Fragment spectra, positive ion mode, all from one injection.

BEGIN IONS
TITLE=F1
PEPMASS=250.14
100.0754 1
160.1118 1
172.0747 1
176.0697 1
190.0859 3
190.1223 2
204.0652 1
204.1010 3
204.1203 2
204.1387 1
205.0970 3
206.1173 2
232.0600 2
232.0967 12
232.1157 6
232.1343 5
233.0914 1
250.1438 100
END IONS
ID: Fragments with one fitting formula: 100.0754 C5H10NO+. It comes off at 138 s.

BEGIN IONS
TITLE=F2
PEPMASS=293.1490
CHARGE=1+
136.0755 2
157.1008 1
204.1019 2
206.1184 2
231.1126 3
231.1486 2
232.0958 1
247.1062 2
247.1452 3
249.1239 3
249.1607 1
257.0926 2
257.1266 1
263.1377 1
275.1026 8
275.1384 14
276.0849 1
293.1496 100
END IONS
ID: Fragments with one fitting formula: 157.1008 C12H13+, 136.0755 C8H10NO+. It comes off at 143 s.

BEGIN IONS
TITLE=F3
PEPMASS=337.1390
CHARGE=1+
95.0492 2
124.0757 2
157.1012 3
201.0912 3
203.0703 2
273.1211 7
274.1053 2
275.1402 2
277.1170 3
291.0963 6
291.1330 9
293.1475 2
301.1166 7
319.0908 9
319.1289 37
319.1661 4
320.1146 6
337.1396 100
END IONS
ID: Fragments with one fitting formula: 124.0757 C7H10NO+, 95.0492 C6H7O+. It comes off at 132 s.

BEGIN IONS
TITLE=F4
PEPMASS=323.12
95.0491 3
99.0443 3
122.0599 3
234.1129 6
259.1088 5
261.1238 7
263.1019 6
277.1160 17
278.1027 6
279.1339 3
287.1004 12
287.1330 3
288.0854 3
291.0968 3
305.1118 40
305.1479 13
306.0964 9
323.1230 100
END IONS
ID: Fragments with one fitting formula: 122.0599 C7H8NO+, 99.0443 C5H7O2+, 95.0491 C6H7O+. It comes off at 135 s.

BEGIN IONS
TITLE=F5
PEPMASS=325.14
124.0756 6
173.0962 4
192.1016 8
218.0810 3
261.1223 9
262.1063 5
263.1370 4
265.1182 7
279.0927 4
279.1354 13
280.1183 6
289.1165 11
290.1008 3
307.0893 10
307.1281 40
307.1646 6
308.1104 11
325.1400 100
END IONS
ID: Fragments with one fitting formula: 124.0756 C7H10NO+. It comes off at 135 s.

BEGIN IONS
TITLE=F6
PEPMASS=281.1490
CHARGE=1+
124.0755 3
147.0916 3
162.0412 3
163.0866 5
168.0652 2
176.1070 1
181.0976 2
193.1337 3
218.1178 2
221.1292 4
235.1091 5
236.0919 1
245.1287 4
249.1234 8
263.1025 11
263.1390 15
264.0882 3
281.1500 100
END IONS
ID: Fragments with one fitting formula: 162.0412 C6H4N5O+, 147.0916 C9H11N2+, 124.0755 C7H10NO+. It comes off at 143 s.

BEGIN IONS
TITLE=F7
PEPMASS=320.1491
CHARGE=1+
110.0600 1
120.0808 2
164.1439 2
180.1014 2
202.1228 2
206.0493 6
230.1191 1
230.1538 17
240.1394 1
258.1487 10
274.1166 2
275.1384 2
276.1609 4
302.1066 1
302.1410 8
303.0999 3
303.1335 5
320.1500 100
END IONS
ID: Fragments with one fitting formula: 164.1439 C11H18N+, 120.0808 C8H10N+, 110.0600 C6H8NO+. It comes off at 144 s.

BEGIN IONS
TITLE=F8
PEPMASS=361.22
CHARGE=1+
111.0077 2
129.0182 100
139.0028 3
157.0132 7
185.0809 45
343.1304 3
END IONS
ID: Fragments with one fitting formula: 157.0132 C6H5O5+, 129.0182 C5H5O4+. It comes off at 137 s.

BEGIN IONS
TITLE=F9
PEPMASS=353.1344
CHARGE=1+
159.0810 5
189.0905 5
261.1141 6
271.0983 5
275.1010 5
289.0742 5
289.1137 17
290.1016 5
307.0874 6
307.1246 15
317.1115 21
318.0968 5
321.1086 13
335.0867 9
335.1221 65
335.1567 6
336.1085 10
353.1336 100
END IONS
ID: No confident match or formula. It comes off at 132 s.

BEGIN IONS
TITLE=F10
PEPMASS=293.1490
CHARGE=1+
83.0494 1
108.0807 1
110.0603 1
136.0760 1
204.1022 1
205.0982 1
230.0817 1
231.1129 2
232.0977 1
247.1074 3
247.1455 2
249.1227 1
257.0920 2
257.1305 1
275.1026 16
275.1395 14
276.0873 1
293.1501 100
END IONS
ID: Fragments with one fitting formula: 136.0760 C8H10NO+, 108.0807 C7H10N+, 83.0494 C5H7O+. It comes off at 136 s.

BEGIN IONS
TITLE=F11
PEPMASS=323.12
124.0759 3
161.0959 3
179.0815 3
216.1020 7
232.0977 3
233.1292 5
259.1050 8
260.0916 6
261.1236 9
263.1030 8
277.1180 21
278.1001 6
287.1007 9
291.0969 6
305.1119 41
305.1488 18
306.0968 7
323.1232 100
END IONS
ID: Fragments with one fitting formula: 124.0759 C7H10NO+. It comes off at 141 s.

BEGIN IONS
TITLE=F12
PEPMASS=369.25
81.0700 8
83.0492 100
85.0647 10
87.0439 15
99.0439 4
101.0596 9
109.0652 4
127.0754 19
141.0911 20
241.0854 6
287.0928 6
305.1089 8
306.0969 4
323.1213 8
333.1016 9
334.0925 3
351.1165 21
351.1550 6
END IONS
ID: Fragments with one fitting formula: 141.0911 C8H13O2+, 127.0754 C7H11O2+, 83.0492 C5H7O+. It comes off at 134 s.

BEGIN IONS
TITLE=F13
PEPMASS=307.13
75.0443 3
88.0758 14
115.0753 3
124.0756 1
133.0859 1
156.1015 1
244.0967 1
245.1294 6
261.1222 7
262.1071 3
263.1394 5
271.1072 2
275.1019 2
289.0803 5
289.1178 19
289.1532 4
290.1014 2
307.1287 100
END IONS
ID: Fragments with one fitting formula: 115.0753 C6H11O2+, 88.0758 C4H10NO+, 75.0443 C3H7O2+. It comes off at 142 s.

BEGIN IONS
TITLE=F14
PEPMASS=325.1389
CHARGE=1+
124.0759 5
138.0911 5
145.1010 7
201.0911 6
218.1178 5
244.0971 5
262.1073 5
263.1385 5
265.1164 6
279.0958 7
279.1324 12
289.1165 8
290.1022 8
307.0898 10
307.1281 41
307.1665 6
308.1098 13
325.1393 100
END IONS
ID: Fragments with one fitting formula: 138.0911 C8H12NO+, 124.0759 C7H10NO+. It comes off at 141 s.

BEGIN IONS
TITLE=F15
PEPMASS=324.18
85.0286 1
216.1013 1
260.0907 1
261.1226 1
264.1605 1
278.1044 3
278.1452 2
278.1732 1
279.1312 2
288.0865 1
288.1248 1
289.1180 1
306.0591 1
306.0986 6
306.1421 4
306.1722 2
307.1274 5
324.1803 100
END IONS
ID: Fragments with one fitting formula: 85.0286 C4H5O2+. It comes off at 140 s.

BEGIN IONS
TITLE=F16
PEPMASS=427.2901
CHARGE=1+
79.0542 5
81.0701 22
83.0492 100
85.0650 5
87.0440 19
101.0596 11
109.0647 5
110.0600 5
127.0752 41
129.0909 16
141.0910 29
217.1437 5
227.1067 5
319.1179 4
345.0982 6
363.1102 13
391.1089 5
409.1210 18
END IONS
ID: Fragments with one fitting formula: 141.0910 C8H13O2+, 127.0752 C7H11O2+, 83.0492 C5H7O+. It comes off at 133 s.

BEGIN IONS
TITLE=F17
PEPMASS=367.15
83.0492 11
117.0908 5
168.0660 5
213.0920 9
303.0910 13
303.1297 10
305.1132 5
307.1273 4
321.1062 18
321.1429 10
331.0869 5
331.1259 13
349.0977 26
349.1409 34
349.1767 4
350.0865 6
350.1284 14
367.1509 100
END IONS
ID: Fragments with one fitting formula: 168.0660 C8H10NO3+, 117.0908 C6H13O2+, 83.0492 C5H7O+. It comes off at 136 s.

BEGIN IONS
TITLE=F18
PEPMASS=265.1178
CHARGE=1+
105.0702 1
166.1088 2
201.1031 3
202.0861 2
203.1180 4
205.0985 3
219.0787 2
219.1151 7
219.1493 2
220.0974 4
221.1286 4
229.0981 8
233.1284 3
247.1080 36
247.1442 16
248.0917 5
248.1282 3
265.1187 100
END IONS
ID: Not annotated. It comes off at 141 s.

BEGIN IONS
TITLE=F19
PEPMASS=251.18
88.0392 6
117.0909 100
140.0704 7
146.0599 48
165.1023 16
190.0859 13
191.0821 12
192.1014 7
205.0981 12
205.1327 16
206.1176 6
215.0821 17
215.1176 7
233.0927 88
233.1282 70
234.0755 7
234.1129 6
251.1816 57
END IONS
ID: Fragments with one fitting formula: 117.0909 C6H13O2+. It comes off at 132 s.

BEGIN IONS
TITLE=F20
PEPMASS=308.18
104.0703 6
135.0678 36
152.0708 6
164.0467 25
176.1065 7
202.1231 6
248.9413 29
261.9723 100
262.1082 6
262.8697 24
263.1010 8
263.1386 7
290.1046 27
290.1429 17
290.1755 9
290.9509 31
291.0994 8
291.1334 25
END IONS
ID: Fragments with one fitting formula: 104.0703 C4H10NO2+. It comes off at 142 s.

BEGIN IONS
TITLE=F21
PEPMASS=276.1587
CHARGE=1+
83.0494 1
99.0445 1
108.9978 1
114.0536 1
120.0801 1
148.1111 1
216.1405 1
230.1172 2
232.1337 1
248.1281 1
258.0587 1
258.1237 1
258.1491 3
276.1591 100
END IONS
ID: Fragments with one fitting formula: 99.0445 C5H7O2+, 83.0494 C5H7O+. It comes off at 132 s.

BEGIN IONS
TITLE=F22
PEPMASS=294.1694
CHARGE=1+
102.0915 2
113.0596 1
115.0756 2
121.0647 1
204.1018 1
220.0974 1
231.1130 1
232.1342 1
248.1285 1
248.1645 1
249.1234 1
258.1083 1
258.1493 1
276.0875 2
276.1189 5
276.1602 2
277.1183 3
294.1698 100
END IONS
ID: Fragments with one fitting formula: 121.0647 C8H9O+, 115.0756 C6H11O2+, 102.0915 C5H12NO+. It comes off at 143 s.

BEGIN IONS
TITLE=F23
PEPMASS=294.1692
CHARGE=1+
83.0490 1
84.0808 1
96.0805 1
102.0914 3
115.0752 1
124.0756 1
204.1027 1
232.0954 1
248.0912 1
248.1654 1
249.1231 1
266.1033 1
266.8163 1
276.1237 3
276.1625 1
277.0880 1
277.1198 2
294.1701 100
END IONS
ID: Fragments with one fitting formula: 115.0752 C6H11O2+, 102.0914 C5H12NO+, 84.0808 C5H10N+. Often a marker: 84.0808 (lysine or pipecolate immonium); isomers are possible. It comes off at 135 s.

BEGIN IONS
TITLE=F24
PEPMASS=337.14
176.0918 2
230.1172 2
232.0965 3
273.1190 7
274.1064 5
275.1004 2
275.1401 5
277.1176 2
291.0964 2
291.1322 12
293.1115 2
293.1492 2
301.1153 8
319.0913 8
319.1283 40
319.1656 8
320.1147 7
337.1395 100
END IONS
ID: Unknown. It comes off at 138 s.

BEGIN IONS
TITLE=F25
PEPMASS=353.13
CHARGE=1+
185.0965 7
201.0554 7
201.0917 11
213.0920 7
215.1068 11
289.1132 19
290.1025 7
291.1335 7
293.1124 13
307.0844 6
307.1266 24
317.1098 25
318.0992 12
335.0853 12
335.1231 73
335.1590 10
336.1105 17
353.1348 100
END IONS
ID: Likely calcium adduct ion: CaC11H27N3O5S+. Confidence 0.66. It comes off at 144 s.

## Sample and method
Source given for the study: environmental samples
Instrument: Q Exactive
Study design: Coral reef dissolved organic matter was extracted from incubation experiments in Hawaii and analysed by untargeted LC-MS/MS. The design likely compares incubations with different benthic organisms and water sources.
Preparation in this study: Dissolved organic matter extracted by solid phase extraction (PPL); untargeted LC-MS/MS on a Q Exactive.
Sample: extract: solid phase extraction PPL; material: coral reef dissolved organic matter (PPL extract); setting: coral reef incubation experiment
Dataset: Coral reef DOM - REACTOME Hawaii 2017
MassIVE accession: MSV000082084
